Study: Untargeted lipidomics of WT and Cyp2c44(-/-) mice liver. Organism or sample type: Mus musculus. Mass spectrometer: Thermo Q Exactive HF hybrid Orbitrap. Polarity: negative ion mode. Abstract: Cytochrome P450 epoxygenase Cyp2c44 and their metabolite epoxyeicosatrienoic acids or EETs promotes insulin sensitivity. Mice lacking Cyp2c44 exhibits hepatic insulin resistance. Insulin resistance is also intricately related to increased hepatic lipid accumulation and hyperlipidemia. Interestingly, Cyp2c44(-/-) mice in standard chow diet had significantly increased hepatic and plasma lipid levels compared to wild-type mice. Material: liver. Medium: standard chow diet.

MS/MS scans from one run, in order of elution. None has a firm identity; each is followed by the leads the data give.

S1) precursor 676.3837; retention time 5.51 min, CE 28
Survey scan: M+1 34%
61.9881[9];78.9585[4] = O3P-;109.0663[30] = C7H9O-;112.9857[7];152.9960[5] = C3H6O5P-;224.0694[9] = C7H15NO5P-;255.2332[100] = C16H31O2-;256.2357[7];281.2473[3];480.3104[44] = C23H47NO7P-;481.3116[4];616.3630[32] = C31H55NO9P- (loss of C2H4O2);617.3639[6];676.3776[10] = C33H59NO11P- precursor
Annotation: Tentatively the lipid PC 24:3;O (C32H58NO9P, [M+HCOO]-).

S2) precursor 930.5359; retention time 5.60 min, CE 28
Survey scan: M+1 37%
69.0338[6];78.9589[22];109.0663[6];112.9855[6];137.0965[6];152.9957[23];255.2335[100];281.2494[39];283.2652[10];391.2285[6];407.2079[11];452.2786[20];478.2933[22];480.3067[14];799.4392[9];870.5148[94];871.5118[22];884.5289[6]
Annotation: Precursor loses C2H4O2 to 870.5148. Small ions: 109.0663 C7H9O-.

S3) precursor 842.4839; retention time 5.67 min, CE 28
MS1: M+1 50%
61.9883[7];69.0337[6];78.9587[12] = O3P-;83.0501[5] = C5H7O-;95.0505[5] = C6H7O-;97.0663[6] = C6H9O-;100.9340[5];109.0662[6] = C7H9O-;112.9857[6];140.0119[7] = C2H7NO4P-;196.0386[12] = C5H11NO5P-;255.2333[98] = C16H31O2-;256.2371[8];281.2490[5] = C18H33O2-;300.9580[11];407.2094[12] = C22H31O7-;452.2790[11] = C21H43NO7P-;842.4836[100] = C43H73NO13P- precursor
Annotation: Ion formula probably C43H73NO13P-.

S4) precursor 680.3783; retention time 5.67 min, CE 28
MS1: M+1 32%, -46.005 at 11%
61.9883[12];68.9949[9];78.9589[16] = O3P-;95.0505[78] = C6H7O-;112.9860[21];122.9858[13] = C2H4O4P-;139.0406[9] = C7H7O3-;152.9965[16] = C3H6O5P-;157.0514[22] = C7H9O4-;171.0665[33] = C8H11O4-;224.0700[8] = C7H15NO5P-;255.2334[100] = C16H31O2-;283.2639[9] = C18H35O2-;480.3103[13] = C23H47NO7P-;575.2989[10] = C28H48O10P-;620.3583[15] = C30H55NO10P- (loss of C2H4O2);634.3740[93] = C31H57NO10P- (loss of CH2O2);635.3744[11]
Annotation: Ion formula probably C32H59NO12P-.

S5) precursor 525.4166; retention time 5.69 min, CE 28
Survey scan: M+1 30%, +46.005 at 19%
57.0347[5] = C3H5O-;59.0141[10] = C2H3O2-;68.9950[5];73.0289[6] = C3H5O2-;78.9588[6];87.0088[8] = C3H3O3-;112.9864[11];143.0719[5] = C7H11O3-;152.9961[7];214.0413[7];300.9702[4];353.3077[8] = C22H41O3-;381.3381[8] = C24H45O3-;421.3699[6] = C27H49O3-;465.3619[6];466.3278[18];507.4081[14] = C31H55O5- (loss of H2O);525.4199[100] = C31H57O6- precursor
Annotation: Ion formula probably C31H57O6-.

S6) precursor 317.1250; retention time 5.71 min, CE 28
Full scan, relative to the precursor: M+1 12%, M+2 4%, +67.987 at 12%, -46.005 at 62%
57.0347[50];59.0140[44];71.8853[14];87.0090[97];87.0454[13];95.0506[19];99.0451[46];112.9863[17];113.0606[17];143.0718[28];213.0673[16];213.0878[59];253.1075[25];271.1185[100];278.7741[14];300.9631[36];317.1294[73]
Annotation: Precursor loses CH2O2 to 271.1185. Small ions: 143.0718 C7H11O3-, 113.0606 C6H9O2-, 99.0451 C5H7O2-, 95.0506 C6H7O-, 87.0454 C4H7O2-, 87.0090 C3H3O3-, 59.0140 C2H3O2-, 57.0347 C3H5O-.

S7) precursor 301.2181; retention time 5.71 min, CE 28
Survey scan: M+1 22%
57.0349[2] = C3H5O-;59.0141[16] = C2H3O2-;71.0130[2] = C3H3O2-;73.0288[1] = C3H5O2-;83.0502[2] = C5H7O-;87.0088[7];97.0661[2] = C6H9O-;99.0458[2] = C5H7O2-;112.9863[1];127.0401[1];128.0112[1];203.1804[6] = C15H23- (loss of C5H6O2);223.1707[1] = C14H23O2- (loss of C6H6);239.2020[1];255.2339[2];257.2277[25] = C19H29- (loss of CO2);258.2311[2];301.2184[100] = C20H29O2- precursor
Annotation: Probably FA 20:5, C20H30O2, as [M-H]-.

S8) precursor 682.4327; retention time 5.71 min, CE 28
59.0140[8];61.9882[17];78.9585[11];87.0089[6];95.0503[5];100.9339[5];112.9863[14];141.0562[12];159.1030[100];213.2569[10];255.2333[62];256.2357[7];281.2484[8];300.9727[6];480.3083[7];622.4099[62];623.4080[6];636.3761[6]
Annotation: Precursor loses C2H4O2 to 622.4099. Small ions: 159.1030 C8H15O3-, 141.0562 C7H9O3-, 95.0503 C6H7O-, 87.0089 C3H3O3-, 59.0140 C2H3O2-. The spectrum may be mixed.

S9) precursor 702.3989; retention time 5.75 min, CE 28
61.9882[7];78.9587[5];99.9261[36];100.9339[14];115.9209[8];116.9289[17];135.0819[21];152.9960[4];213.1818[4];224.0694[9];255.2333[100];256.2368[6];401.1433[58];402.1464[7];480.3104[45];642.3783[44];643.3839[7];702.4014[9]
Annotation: Precursor loses C2H4O2 to 642.3783. Small ions: 135.0819 C9H11O-. The spectrum may be mixed.

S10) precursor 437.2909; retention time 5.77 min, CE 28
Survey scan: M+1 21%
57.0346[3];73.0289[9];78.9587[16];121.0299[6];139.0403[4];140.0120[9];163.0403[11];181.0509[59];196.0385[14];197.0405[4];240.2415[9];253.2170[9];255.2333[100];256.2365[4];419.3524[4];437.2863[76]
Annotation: Formula candidates: C25H41O6- (score 0.88, explains 72%). If right, neutral C25H42O6, [M-H]-. Assuming C25H41O6-: main product ions: 255.2333 C16H31O2-, 253.2170 C16H29O2-, 181.0509 C9H9O4-, 163.0403 C9H7O3-, 121.0299 C7H5O2-, 73.0289 C3H5O2-.

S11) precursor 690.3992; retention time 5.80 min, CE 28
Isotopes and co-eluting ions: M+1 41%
61.9882[26];69.0338[29] = C4H5O-;78.9585[11] = O3P-;81.0342[11] = C5H5O-;112.9862[13];123.0818[14] = C8H11O-;133.0662[14] = C9H9O-;135.0819[96] = C9H11O-;140.0118[10] = C2H7NO4P-;152.9958[8] = C3H6O5P-;167.0712[11] = C9H11O3-;179.0716[18] = C10H11O3-;196.0380[9] = C5H11NO5P-;255.2330[35] = C16H31O2-;281.2492[89] = C18H33O2-;283.2652[12] = C18H35O2-;630.3779[33] = C32H57NO9P- (loss of C2H4O2);690.3975[100] = C34H61NO11P- precursor
Annotation: Ion formula C34H61NO11P-; adduct and structure open. Class: Glycerophospholipids. This scan alone may not settle the call.

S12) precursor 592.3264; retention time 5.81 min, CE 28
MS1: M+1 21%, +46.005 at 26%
57.0348[6] = C3H5O-;59.0140[8] = C2H3O2-;61.9883[33];78.9584[7] = O3P-;95.0505[100] = C6H7O-;97.0662[6] = C6H9O-;113.0613[34] = C6H9O2-;140.0120[11] = C2H7NO4P-;152.9955[6] = C3H6O5P-;157.0509[99] = C7H9O4-;196.0376[14] = C5H11NO5P-;255.2335[98] = C16H31O2-;271.2299[5];300.9537[15];307.2652[55] = C20H35O2-;452.2790[23] = C21H43NO7P-;532.3378[23];592.3253[95] = C28H51NO10P- precursor
Annotation: Ion formula probably C28H51NO10P-.

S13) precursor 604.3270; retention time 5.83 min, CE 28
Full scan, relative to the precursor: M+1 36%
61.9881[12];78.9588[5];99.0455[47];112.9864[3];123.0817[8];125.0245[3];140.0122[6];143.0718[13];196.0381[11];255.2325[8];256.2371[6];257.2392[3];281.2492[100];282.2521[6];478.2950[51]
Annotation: Small ions: 143.0718 C7H11O3-, 123.0817 C8H11O-, 99.0455 C5H7O2-.

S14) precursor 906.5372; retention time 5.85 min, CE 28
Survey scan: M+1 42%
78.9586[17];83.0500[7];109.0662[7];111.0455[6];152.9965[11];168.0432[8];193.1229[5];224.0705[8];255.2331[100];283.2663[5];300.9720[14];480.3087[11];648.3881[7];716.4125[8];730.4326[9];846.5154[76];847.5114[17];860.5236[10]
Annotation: Precursor loses C2H4O2 to 846.5154. Small ions: 111.0455 C6H7O2-, 109.0662 C7H9O-.

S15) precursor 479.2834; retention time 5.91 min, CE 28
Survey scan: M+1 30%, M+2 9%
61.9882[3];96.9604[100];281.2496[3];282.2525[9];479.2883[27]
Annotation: Formula candidates: C27H43O5S- (score 0.22, explains 70%).

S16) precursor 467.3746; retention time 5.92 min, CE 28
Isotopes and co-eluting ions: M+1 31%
51.9310[2];51.9341[1];57.0347[2] = C3H5O-;59.0140[1] = C2H3O2-;87.0088[10] = C3H3O3-;116.8408[1];196.0385[1];269.2487[5] = C17H33O2-;270.2523[13];379.3582[1] = C25H47O2- (loss of C3H4O3);381.3381[7] = C24H45O3- (loss of C4H6O2);405.3755[9] = C27H49O2- (loss of CH2O3);409.3325[1] = C25H45O4- (loss of C3H6O);421.3693[9] = C27H49O3- (loss of CH2O2);423.3868[2];431.3538[6] = C28H47O3- (loss of 2 H2O);449.3641[9] = C28H49O4- (loss of H2O);467.3733[100] = C28H51O5- precursor
Annotation: Ion formula C28H51O5-; adduct and structure open.

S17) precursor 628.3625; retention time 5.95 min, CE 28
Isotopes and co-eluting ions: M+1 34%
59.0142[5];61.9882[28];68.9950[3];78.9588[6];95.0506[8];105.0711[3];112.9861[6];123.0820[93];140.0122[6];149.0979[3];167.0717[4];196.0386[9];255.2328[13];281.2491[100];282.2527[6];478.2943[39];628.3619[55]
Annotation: Formula candidates: C32H55NO9P- (score 0.89, explains 83%). Assuming C32H55NO9P-: fragments: 478.2943 C23H45NO7P-, 281.2491 C18H33O2-, 255.2328 C16H31O2-, 196.0386 C5H11NO5P-, 167.0717 C9H11O3-, 140.0122 C2H7NO4P-, 123.0820 C8H11O-, 95.0506 C6H7O-, 78.9588 O3P-, 59.0142 C2H3O2-.

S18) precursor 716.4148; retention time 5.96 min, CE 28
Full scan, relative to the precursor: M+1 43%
61.9882[14];69.0337[5];78.9587[7] = O3P-;95.0505[70] = C6H7O-;112.9857[4] = C2H2NaO4-;115.0404[7] = C5H7O3-;149.0974[47] = C10H13O-;152.9961[4];168.0433[5];193.0869[17] = C11H13O3-;213.0354[6];224.0704[8];255.2333[77] = C16H31O2-;256.2362[5];283.2647[5] = C18H35O2-;480.3081[6] = C21H48NNaO7P-;656.3937[100];657.4019[12]
Annotation: Ion formula probably C34H64NNaO11P-. Another ion of the same compound would help confirm this.

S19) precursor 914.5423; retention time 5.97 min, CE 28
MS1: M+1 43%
78.9587[12] = O3P-;95.0508[4] = C6H7O-;109.0661[4];152.9962[10] = C3H6O5P-;168.0436[5] = C4H11NO4P-;224.0704[8] = C7H15NO5P-;255.2334[72] = C16H31O2-;256.2371[5];283.2652[9] = C18H35O2-;300.9715[6];391.2132[15] = C22H31O6-;480.3080[8];783.4457[5] = C41H68O12P-;850.5251[4];854.5203[100] = C45H77NO12P- (loss of C2H4O2);855.5231[15];868.5278[5];914.5291[26]
Annotation: Tentatively the lipid PC 38:6;O4 (C46H80NO12P, [M+HCOO]-).

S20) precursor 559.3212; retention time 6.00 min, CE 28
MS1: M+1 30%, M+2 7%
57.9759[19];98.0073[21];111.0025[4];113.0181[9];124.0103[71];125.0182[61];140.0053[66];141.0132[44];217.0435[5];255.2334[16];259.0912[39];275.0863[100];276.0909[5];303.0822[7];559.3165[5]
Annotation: Formula candidates: C31H47N2O5S- (score 0.56, explains 96%). If right, neutral C31H48N2O5S, [M-H]-. Assuming C31H47N2O5S-: peaks explained: 259.0912 C14H15N2OS-, 255.2334 C16H31O2-, 217.0435 C11H9N2OS-, 141.0132 C5H5N2OS-, 125.0182 C5H5N2S-, 113.0181 C4H5N2S-, 98.0073 C4H4NS-, 57.9759 CNS-.

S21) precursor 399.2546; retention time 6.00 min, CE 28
57.0348[10] = C3H5O-;59.0141[19] = C2H3O2-;71.0130[11] = C3H3O2-;73.0290[5] = C3H5O2-;83.0137[22] = C4H3O2-;87.0089[15] = C3H3O3-;89.0245[100] = C3H5O3-;97.0661[6] = C6H9O-;99.0454[8] = C5H7O2-;101.0245[11] = C4H5O3-;143.0351[9] = C6H7O4-;216.9748[6];255.2336[60];283.2423[20];300.9653[6];327.2336[97] = C22H31O2- (loss of C3H4O2);328.2371[9];339.2908[9]
Annotation: Tentatively the lipid FA 22:6 ester of lactic acid (C25H36O4, [M-H]-). The spectrum may be mixed.

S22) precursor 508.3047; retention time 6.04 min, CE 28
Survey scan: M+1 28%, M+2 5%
78.9587[4];152.9961[19];224.0336[6] = C11H7NNaO3-;283.2647[100] = C18H35O2-;284.2681[7];508.3051[53] = C29H43NNaO5- precursor
Annotation: C29H43NNaO5-; most likely C28H43NO3 as [M-H+HCOONa]-. No structure assigned. Another ion of the same compound would help confirm this.

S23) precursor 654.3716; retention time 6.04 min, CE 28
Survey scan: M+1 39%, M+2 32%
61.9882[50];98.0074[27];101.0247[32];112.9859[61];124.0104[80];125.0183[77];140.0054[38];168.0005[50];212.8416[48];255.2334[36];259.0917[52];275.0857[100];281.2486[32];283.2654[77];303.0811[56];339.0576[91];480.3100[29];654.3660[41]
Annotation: Small ions: 101.0247 C4H5O3-.

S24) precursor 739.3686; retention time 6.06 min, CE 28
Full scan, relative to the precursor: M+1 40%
59.0141[10] = C2H3O2-;61.9882[13];68.9948[14];78.9587[20] = O3P-;87.0091[7] = C3H3O3-;95.0505[88] = C6H7O-;112.9859[31];113.0613[35] = C6H9O2-;152.9956[27] = C3H6O5P-;157.0508[83] = C7H9O4-;158.9758[9];213.2722[22];241.0128[53] = C6H10O8P-;255.2325[11] = C16H31O2-;283.2649[64] = C18H35O2-;284.2679[14];315.0510[7] = C16H11O7-;739.3652[100] = C34H60O15P- precursor
Annotation: Ion formula probably C34H60O15P-.

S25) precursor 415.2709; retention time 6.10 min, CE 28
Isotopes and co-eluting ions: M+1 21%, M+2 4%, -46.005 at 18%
72.9925[29] = C2HO3-;87.0089[8] = C3H3O3-;255.2333[100] = C16H31O2-;256.2366[7];387.2752[4] = C21H39O6- (loss of CO);415.2766[10]
Annotation: Ion formula probably C22H39O7-.
